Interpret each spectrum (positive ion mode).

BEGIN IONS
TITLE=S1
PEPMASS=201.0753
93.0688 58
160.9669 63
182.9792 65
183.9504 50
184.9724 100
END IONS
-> Likely inorganic or metal-containing ion. A better scan would help confirm this. Elutes at 59 s.

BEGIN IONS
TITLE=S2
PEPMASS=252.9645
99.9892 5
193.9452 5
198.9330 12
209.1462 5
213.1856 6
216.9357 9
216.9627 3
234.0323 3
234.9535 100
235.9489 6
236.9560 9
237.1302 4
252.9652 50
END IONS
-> Likely inorganic or metal-containing ion. Elutes at 59 s.

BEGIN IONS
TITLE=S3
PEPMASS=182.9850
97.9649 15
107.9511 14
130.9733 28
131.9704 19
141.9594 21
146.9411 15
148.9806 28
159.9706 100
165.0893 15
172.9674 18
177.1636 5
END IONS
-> Likely inorganic or metal-containing ion. A better scan would help confirm this. Elutes at 61 s.

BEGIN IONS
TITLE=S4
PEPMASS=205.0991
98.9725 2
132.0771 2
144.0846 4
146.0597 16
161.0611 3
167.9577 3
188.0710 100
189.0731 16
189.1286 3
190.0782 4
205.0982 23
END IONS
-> [M+H]+ of C11H12N2O2, probably Tryptophan, NC(Cc1c[nH]c2ccccc12)C(=O)O. Class: Indoles and derivatives. A better scan would help confirm this. Elutes at 76 s.
Chance of each structure for C11H12N2O2 [M+H]+: 79% Tryptophan, NC(Cc1c[nH]c2ccccc12)C(=O)O | 21% not listed
Peak assignments: 146.0597 = C9H8NO+ | 188.0710 = C11H10NO2+ | 205.0982 = precursor

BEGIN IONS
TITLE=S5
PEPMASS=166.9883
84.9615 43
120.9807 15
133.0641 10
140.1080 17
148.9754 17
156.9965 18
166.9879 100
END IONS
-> Likely inorganic or metal-containing ion. A better scan would help confirm this. Elutes at 62 s.

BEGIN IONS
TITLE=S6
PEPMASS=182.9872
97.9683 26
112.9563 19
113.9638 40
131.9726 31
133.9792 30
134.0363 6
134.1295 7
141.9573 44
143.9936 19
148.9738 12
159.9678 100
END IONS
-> Likely inorganic or metal-containing ion. Elutes at 62 s.

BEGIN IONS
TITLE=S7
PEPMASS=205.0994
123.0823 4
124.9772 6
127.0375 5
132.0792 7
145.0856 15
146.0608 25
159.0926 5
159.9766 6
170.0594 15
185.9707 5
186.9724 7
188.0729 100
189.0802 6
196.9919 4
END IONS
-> [M+H]+ of C11H12N2O2, probably Tryptophan, NC(Cc1c[nH]c2ccccc12)C(=O)O. Class: Indoles and derivatives. Elutes at 68 s.
Chance of each structure for C11H12N2O2 [M+H]+: 71% Tryptophan, NC(Cc1c[nH]c2ccccc12)C(=O)O | 5% 2-(1H-indol-3-ylmethylamino)acetic acid, O=C(O)CNCc1c[nH]c2ccccc12 | 24% not listed
Peak assignments: 132.0792 = C9H10N+ (*Cc1c[nH]c2ccccc12) | 146.0608 = C9H8NO+ | 159.0926 = C10H11N2+ tryptophan immonium | 170.0594 = C11H8NO+ | 188.0729 = C11H10NO2+

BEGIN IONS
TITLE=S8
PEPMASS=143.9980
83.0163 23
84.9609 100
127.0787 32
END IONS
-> Likely inorganic or metal-containing ion. A better scan would help confirm this. Elutes at 67 s.

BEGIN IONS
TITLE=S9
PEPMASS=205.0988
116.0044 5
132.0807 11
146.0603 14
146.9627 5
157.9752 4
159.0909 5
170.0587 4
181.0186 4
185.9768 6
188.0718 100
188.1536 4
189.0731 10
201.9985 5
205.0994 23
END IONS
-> [M+H]+ of C11H12N2O2, probably Tryptophan, NC(Cc1c[nH]c2ccccc12)C(=O)O. A better scan would help confirm this. Elutes at 72 s.
Chance of each structure for C11H12N2O2 [M+H]+: 79% Tryptophan, NC(Cc1c[nH]c2ccccc12)C(=O)O | 21% not listed
Peak assignments: 132.0807 = C9H10N+ (*Cc1c[nH]c2ccccc12) | 146.0603 = C9H8NO+ | 159.0909 = C10H11N2+ tryptophan immonium | 170.0587 = C11H8NO+ | 188.0718 = C11H10NO2+ | 205.0994 = precursor

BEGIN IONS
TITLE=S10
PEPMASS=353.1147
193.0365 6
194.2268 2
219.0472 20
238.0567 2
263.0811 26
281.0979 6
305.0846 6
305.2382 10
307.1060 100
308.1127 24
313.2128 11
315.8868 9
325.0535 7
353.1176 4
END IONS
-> Ion formula probably C19H17N2O5+. A better scan would help confirm this. Elutes at 63 s.
Peak assignments: 263.0811 = C16H11N2O2+ | 307.1060 = C18H15N2O3+ | 353.1176 = precursor

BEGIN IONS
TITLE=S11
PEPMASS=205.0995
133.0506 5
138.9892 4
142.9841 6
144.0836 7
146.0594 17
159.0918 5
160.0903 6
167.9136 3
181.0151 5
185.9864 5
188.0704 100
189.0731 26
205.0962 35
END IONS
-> [M+H]+ of C11H12N2O2, probably Tryptophan, NC(Cc1c[nH]c2ccccc12)C(=O)O. Class: Indoles and derivatives. Elutes at 75 s.
Chance of each structure for C11H12N2O2 [M+H]+: 81% Tryptophan, NC(Cc1c[nH]c2ccccc12)C(=O)O | 19% not listed
Peak assignments: 146.0594 = C9H8NO+ | 159.0918 = C10H11N2+ tryptophan immonium | 188.0704 = C11H10NO2+ | 205.0962 = precursor

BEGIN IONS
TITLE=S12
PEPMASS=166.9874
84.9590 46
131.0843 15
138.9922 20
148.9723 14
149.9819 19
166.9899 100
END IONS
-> Likely inorganic or metal-containing ion. A better scan would help confirm this. Elutes at 65 s.

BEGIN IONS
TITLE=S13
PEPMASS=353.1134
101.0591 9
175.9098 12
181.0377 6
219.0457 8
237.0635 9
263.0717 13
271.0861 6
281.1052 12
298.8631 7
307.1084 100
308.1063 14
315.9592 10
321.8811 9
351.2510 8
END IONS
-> Ion formula probably C19H17N2O5+. A better scan would help confirm this. Elutes at 64 s.
Peak assignments: 101.0591 = C5H9O2+ | 263.0717 = C17H11O3+ | 271.0861 = C18H11N2O+ | 307.1084 = C18H15N2O3+

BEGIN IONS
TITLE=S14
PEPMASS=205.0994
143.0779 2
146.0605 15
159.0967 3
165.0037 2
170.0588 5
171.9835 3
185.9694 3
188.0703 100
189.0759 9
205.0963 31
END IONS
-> [M+H]+ of C11H12N2O2, probably Tryptophan, NC(Cc1c[nH]c2ccccc12)C(=O)O. Elutes at 77 s.
Chance of each structure for C11H12N2O2 [M+H]+: 81% Tryptophan, NC(Cc1c[nH]c2ccccc12)C(=O)O | 19% not listed
Peak assignments: 146.0605 = C9H8NO+ | 170.0588 = C11H8NO+ | 188.0703 = C11H10NO2+ | 205.0963 = precursor

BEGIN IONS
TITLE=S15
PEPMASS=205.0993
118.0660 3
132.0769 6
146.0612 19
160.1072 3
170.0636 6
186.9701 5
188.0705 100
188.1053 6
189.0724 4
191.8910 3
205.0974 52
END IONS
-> [M+H]+ of C11H12N2O2; best candidate, uncertain: Tryptophan, NC(Cc1c[nH]c2ccccc12)C(=O)O. A better scan would help confirm this. Elutes at 73 s.
Chance of each structure for C11H12N2O2 [M+H]+: 60% Tryptophan, NC(Cc1c[nH]c2ccccc12)C(=O)O | 40% not listed
Peak assignments: 146.0612 = C9H8NO+ | 188.0705 = C11H10NO2+ | 205.0974 = precursor

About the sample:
Sample origin: Homo sapiens
Mass spectrometer: maXis
Extract: ethanol-water 1:1
Material: facial skin swab
Method: C18 reverse phase, ESI positive, maXis
Clinical group: healthy
Project: Shiseido skin samples
Keywords: skin, beauty products
